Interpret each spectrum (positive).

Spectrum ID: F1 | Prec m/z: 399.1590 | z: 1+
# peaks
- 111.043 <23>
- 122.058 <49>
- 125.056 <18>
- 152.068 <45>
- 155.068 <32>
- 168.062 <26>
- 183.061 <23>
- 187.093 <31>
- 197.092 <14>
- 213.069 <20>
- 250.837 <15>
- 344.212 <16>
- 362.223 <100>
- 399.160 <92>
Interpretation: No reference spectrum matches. No formula scored well. Low-mass fragments fit 111.043 C6H7O2+. Retention time: 5.6 min. Collision energy 29.

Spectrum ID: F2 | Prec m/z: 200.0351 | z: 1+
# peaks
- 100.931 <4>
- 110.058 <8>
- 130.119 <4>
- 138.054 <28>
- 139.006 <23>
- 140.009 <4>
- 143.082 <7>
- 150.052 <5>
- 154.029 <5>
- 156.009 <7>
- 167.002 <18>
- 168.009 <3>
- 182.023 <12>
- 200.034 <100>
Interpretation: Ion formula probably C8H10NO3S+. The call may need more than this one scan. Confidence 0.83. Retention time: 5.6 min. Collision energy 14.
Assigned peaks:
- 200.034 C8H10NO3S+ precursor
- 168.009 C7H6NO2S+ (CH4O lost)
- 167.002 C7H5NO2S+•
- 156.009 C6H6NO2S+ (C2H4O lost)
- 150.052 C8H8NO2+ (H2OS lost)
- 138.054 C7H8NO2+ (CH2OS lost)
- 110.058 C6H8NO+ (C2H2O2S lost)

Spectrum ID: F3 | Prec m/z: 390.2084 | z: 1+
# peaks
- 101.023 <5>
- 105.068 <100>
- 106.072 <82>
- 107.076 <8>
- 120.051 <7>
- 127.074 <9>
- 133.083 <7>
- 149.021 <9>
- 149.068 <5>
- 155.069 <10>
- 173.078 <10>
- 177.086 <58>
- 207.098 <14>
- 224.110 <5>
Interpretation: Ion formula probably C18H32NO8+. The call may need more than this one scan. Retention time: 5.7 min. Collision energy 29.

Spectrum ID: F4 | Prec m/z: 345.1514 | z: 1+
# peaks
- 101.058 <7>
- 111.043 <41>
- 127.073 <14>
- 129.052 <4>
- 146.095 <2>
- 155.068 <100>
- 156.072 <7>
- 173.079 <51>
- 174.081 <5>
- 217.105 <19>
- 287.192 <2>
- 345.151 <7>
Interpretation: Ion formula probably C16H25O8+. Confidence 0.67. Retention time: 5.7 min. Collision energy 25.
Assigned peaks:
- 345.151 C16H25O8+ precursor
- 217.105 C10H17O5+
- 173.079 C8H13O4+
- 155.068 C8H11O3+
- 129.052 C6H9O3+
- 127.073 C7H11O2+
- 111.043 C6H7O2+
- 101.058 C5H9O2+

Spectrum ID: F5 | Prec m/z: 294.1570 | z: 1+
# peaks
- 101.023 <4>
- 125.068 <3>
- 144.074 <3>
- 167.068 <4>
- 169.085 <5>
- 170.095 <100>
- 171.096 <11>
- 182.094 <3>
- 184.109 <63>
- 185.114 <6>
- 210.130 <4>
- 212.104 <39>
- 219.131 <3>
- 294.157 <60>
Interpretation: [M+H]+ of C18H19N3O; best candidate, uncertain: ondansetron, Cc1nccn1CC1CCc2c(c3ccccc3n2C)C1=O. Likely class: Indoles and derivatives. Confidence 0.70. Retention time: 5.8 min. Collision energy 21.
Assigned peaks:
- 294.157 C18H20N3O+ precursor
- 212.104 C14H14NO+ (C4H6N2 lost)
- 184.109 C13H14N+
- 170.095 C12H12N+
Ranked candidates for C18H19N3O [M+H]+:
- 70% ondansetron, Cc1nccn1CC1CCc2c(c3ccccc3n2C)C1=O
- 30% other

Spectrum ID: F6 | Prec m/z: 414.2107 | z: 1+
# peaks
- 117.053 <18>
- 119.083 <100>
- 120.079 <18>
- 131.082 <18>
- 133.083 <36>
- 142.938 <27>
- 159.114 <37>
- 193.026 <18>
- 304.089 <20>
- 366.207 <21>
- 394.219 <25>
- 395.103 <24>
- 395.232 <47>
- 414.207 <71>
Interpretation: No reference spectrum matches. No formula scored well. Neutral losses: CH4S to 366.207. Low-mass fragments fit 159.114 C12H15+, 120.079 C8H10N+, 119.083 C9H11+, 117.053 C5H9O3+. Possible markers: 120.079 (phenylalanine immonium). Retention time: 5.9 min. Collision energy 31.

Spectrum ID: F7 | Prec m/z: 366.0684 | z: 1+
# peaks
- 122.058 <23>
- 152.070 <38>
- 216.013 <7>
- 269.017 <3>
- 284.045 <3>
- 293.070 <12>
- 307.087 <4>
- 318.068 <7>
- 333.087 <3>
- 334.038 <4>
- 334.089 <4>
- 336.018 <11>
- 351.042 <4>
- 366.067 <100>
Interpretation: Composition C16H14F2N3O3S+; not identified further. Retention time: 6.0 min. Collision energy 27.

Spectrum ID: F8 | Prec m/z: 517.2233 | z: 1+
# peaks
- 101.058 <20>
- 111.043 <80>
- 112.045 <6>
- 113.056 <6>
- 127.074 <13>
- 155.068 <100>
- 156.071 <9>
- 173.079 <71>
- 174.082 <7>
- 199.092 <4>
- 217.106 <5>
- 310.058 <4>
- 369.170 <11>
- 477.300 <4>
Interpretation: Likely formula C24H36O12 ([M+H]+, ion C24H37O12+). Confidence 0.76. Retention time: 6.1 min. Collision energy 39.
Assigned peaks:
- 369.170 C15H29O10+
- 217.106 C10H17O5+
- 173.079 C8H13O4+
- 155.068 C8H11O3+
- 127.074 C7H11O2+
- 111.043 C6H7O2+
- 101.058 C5H9O2+
Ranked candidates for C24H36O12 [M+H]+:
- 17% O=C1CCCCC(=O)OCCOC(=O)CCCCC(=O)OCCOC(=O)CCCCC(=O)OCCO1 (in silico)
- 83% other

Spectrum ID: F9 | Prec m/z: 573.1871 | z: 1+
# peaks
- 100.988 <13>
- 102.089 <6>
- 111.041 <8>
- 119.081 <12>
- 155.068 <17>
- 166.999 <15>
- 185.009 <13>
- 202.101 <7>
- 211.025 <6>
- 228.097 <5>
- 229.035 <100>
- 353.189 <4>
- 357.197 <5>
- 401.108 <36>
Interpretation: Composition C24H38KO13+; not identified further. This ion alone may not settle the call. Retention time: 6.3 min. Collision energy 43.

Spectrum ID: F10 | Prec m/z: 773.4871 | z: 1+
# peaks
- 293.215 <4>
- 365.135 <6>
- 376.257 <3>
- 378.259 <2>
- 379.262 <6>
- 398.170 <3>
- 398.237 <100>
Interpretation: [2M+Na]+ of C21H33N3O3; best candidate, uncertain: CC(C)(C)C(=O)Nc1cc(NC(=O)C(C)(C)C)cc(NC(=O)C(C)(C)C)c1. Likely class: Benzene and substituted derivatives. This ion alone may not settle the call. Confidence 0.64. Retention time: 6.3 min. Collision energy 59.

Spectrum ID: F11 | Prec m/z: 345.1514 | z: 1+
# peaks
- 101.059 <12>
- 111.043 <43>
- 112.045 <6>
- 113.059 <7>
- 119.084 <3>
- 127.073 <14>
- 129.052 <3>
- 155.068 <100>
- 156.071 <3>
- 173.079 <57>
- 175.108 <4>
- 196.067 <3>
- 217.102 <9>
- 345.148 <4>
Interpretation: Ion formula probably C16H25O8+. Confidence 0.67. Retention time: 6.4 min. Collision energy 25.
Assigned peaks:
- 345.148 C16H25O8+ precursor
- 173.079 C8H13O4+
- 155.068 C8H11O3+
- 127.073 C7H11O2+
- 113.059 C6H9O2+
- 111.043 C6H7O2+
- 101.059 C5H9O2+

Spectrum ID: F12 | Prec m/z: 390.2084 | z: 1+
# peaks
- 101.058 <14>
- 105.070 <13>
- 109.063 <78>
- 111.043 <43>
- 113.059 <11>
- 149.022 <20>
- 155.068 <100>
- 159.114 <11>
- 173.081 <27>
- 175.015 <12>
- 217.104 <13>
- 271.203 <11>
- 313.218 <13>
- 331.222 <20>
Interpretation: Ion formula probably C18H32NO8+. The call may need more than this one scan. Confidence 0.66. Retention time: 6.4 min. Collision energy 29.
Assigned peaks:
- 217.104 C10H17O5+
- 173.081 C11H11NO+•
- 159.114 C12H15+
- 155.068 C8H11O3+
- 149.022 C8H5O3+
- 113.059 C6H9O2+
- 111.043 C6H7O2+
- 109.063 C7H9O+
- 101.058 C5H9O2+

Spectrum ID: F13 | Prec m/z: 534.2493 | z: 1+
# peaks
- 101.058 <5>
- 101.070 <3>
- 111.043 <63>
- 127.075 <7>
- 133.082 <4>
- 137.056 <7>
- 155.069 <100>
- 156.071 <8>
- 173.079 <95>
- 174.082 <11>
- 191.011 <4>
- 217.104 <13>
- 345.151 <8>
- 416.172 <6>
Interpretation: Ion formula probably C24H40NO12+. This ion alone may not settle the call. Confidence 0.76. Retention time: 6.5 min. Collision energy 40.
Assigned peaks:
- 416.172 C15H30NO12+
- 345.151 C16H25O8+
- 217.104 C10H17O5+
- 173.079 C8H13O4+
- 155.069 C8H11O3+
- 127.075 C7H11O2+
- 111.043 C6H7O2+
- 101.058 C5H9O2+

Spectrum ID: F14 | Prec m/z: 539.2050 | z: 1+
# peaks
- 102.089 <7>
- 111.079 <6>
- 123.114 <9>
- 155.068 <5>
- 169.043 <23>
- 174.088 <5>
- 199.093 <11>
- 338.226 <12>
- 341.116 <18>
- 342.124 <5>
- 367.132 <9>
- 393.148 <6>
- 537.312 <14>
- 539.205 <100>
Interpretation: Ion formula probably C24H36NaO12+. Confidence 0.58. Retention time: 6.5 min. Collision energy 41.
Assigned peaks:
- 539.205 C24H36NaO12+ precursor
- 393.148 C18H26NaO8+
- 341.116 C14H22NaO8+
- 199.093 C8H16NaO4+
- 155.068 C8H11O3+
- 111.079 C7H11O+

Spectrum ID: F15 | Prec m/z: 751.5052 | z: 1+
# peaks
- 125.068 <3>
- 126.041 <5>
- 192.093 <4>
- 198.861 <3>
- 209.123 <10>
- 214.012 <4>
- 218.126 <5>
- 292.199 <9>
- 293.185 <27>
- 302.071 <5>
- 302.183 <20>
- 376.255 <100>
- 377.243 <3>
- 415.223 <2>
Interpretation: Ion formula probably C42H67N6O6+. Confidence 0.81. Retention time: 6.5 min. Collision energy 58.
Assigned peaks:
- 376.255 C21H34N3O3+
- 302.183 C17H24N3O2+
- 293.185 C19H23N3+•
- 292.199 C16H26N3O2+
- 218.126 C12H16N3O+
- 209.123 C6H17N4O4+

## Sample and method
Sample origin: Homo sapiens
Instrument: Agilent 6550 QTOF
Method: RPLC positive mode
Material: follicular fluid
Sample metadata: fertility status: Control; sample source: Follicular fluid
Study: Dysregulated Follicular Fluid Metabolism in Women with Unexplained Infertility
